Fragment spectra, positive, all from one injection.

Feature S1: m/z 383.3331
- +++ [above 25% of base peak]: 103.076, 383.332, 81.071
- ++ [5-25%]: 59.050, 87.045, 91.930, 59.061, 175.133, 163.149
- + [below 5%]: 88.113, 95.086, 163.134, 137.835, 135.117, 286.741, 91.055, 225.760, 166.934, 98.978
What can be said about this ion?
Small ions: 163.149 C12H19+, 87.045 C4H7O2+, 81.071 C6H9+, 59.061 C2H7N2+, 59.050 C3H7O+. tR 0.7 min.

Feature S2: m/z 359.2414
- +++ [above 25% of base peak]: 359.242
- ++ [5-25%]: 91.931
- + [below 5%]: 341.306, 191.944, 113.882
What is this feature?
Composition C17H36NaO6+; not identified further. Another ion of the same compound would help confirm this. tR 0.9 min.

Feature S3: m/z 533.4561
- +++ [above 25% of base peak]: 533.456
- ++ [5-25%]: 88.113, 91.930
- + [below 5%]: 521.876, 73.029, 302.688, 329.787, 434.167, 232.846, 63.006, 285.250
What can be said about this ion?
Composition C32H62NaO4+; not identified further. Another ion of the same compound would help confirm this. tR 1.2 min.

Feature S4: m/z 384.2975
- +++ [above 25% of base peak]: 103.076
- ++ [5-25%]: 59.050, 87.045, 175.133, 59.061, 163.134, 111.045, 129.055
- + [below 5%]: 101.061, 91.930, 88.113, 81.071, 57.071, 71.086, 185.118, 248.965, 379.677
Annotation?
Ranked ion formulas (unconfirmed): C19H38N5O3+ (score 0.14, explains 89%). Small ions: 163.134 C8H19O3+, 87.045 C4H7O2+, 59.061 C2H7N2+, 59.050 C3H7O+. tR 0.3 min.

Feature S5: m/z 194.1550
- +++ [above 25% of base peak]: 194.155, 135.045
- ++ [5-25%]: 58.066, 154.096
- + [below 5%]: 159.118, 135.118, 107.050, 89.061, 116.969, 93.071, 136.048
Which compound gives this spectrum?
Ion C12H20NO+, likely [M+H]+ of C12H19NO; structure open. tR 0.7 min.

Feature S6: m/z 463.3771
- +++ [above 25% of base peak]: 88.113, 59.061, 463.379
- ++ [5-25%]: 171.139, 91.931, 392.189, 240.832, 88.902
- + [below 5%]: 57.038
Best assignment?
Composition C27H52NaO4+; not identified further. Another ion of the same compound would help confirm this. Much of the strong signal is not assigned to this ion. tR 0.8 min.

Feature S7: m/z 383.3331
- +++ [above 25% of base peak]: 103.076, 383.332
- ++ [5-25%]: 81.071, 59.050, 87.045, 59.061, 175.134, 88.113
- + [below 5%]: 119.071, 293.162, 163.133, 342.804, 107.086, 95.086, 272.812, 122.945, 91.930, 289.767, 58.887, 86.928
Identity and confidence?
Tentative composition C27H43O+. This scan alone may not settle the call. Much of the strong signal is not assigned to this ion. tR 1.0 min.

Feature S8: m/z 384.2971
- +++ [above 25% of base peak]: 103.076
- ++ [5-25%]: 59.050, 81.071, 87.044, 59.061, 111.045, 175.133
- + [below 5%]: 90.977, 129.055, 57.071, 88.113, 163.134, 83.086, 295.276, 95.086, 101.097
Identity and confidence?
Ranked ion formulas (unconfirmed): C19H38N5O3+ (score 0.12, explains 89%). Small ions: 87.044 C4H7O2+, 81.071 C6H9+, 59.061 C2H7N2+, 59.050 C3H7O+. tR 1.0 min.

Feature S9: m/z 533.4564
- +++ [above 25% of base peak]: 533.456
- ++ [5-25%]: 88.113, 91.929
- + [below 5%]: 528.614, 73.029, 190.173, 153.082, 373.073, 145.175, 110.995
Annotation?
Composition C32H62NaO4+; not identified further. Another ion of the same compound would help confirm this. tR 0.8 min.

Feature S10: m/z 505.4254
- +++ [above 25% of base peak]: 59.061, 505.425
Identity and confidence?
Composition C30H58NaO4+; not identified further. Another ion of the same compound would help confirm this. Much of the strong signal is not assigned to this ion. tR 0.6 min.

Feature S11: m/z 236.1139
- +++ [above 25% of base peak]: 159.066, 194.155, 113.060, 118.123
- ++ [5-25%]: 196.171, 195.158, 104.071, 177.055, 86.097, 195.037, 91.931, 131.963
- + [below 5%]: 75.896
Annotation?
Tentative composition C9H18NO6+. Estimated probability 0.72. tR 0.5 min.
Annotated peaks: 113.060: C6H9O2+; 159.066: C7H11O4+ (loss of C2H7NO2)

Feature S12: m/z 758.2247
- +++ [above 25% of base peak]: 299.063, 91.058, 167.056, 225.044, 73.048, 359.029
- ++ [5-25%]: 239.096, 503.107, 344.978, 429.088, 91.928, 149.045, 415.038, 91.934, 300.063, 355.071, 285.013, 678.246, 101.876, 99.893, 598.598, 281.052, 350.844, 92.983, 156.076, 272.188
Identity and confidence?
Reads as siloxane background ion. Estimated probability 0.95. tR 0.4 min.

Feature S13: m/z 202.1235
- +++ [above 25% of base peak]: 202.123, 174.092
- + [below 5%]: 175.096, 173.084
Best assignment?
Tentatively 6-ethoxy-2,4-dimethylquinoline, CCOc1ccc2nc(C)cc(C)c2c1 (C13H15NO, [M+H]+). Likely class: Quinolines and derivatives. Estimated probability 0.67. tR 0.9 min.
Ranked candidates for C13H15NO [M+H]+: 6-ethoxy-2,4-dimethylquinoline, CCOc1ccc2nc(C)cc(C)c2c1: 67%; something else: 33%
Annotated peaks: 174.092: C11H12NO+ (loss of C2H4); 202.123: C13H16NO+ precursor

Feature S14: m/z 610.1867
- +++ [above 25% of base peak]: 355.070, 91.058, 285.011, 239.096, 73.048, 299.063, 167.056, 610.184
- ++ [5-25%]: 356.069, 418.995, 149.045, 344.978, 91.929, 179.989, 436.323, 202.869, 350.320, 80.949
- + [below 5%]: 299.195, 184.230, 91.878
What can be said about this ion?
Reads as siloxane background ion. Estimated probability 0.95. tR 1.0 min.

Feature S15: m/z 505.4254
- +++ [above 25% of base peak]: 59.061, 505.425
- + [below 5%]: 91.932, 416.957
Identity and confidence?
Composition C30H58NaO4+; not identified further. Another ion of the same compound would help confirm this. Much of the strong signal is not assigned to this ion. tR 1.2 min.

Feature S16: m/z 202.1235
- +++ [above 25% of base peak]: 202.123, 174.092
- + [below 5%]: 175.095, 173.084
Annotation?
Tentatively 6-ethoxy-2,4-dimethylquinoline, CCOc1ccc2nc(C)cc(C)c2c1 (C13H15NO, [M+H]+). Likely class: Quinolines and derivatives. Estimated probability 0.67. tR 0.4 min.
Ranked candidates for C13H15NO [M+H]+: 6-ethoxy-2,4-dimethylquinoline, CCOc1ccc2nc(C)cc(C)c2c1: 67%; something else: 33%
Annotated peaks: 174.092: C11H12NO+ (loss of C2H4); 202.123: C13H16NO+ precursor

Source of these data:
Organism: Homo sapiens
Mass spectrometer: Q-Exactive
Preparation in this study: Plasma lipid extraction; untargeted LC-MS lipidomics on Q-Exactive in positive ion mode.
Clinical group: normal control
Method: positive mode LC-MS, Q-Exactive
Material: plasma
Data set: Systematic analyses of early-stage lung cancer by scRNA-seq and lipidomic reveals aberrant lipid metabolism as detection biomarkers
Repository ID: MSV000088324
